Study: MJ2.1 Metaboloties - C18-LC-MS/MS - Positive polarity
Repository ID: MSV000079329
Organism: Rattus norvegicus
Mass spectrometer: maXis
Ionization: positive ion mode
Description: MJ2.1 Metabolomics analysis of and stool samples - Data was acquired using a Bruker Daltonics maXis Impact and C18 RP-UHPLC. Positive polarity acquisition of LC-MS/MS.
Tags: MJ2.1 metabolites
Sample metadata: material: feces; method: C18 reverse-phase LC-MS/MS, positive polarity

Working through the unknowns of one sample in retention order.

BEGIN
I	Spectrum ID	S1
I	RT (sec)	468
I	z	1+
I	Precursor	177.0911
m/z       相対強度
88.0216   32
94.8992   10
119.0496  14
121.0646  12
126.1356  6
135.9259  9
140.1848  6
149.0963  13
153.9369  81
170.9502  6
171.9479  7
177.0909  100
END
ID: Best ion formula, uncertain: C11H13O2+.

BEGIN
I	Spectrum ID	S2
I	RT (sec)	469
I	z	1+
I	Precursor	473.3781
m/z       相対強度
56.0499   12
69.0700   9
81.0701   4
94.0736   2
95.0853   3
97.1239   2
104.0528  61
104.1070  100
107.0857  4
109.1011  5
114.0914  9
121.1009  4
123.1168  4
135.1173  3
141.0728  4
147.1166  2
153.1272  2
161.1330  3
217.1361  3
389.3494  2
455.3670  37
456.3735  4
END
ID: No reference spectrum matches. Formula: undetermined. Precursor loses H2O to 455.3670. Fragments with one fitting formula: 114.0914 C6H12NO+, 109.1011 C8H13+, 104.1070 C5H14NO+, 69.0700 C5H9+, 56.0499 C3H6N+. Commonly read as 104.1070 (choline), though other structures fit.

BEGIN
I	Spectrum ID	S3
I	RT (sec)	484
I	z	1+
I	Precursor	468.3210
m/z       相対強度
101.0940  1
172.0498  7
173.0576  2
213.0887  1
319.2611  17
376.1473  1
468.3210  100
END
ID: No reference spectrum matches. Tentative formulas, best first: C28H42N3O3+ (score 0.43, explains 91%). Fragments with one fitting formula: 172.0498 C9H6N3O+.

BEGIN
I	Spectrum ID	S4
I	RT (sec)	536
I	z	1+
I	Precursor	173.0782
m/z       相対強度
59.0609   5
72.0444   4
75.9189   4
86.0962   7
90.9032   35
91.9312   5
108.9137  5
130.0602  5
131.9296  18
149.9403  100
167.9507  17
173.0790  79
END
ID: Reads as inorganic or metal-containing ion. This scan alone may not settle the call. Confidence 0.78.

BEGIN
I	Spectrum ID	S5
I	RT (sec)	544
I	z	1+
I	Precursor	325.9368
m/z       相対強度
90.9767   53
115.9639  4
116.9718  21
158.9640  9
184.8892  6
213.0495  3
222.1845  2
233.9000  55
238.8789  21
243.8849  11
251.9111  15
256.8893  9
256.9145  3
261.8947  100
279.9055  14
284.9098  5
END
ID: Reads as inorganic or metal-containing ion. Confidence 0.80.
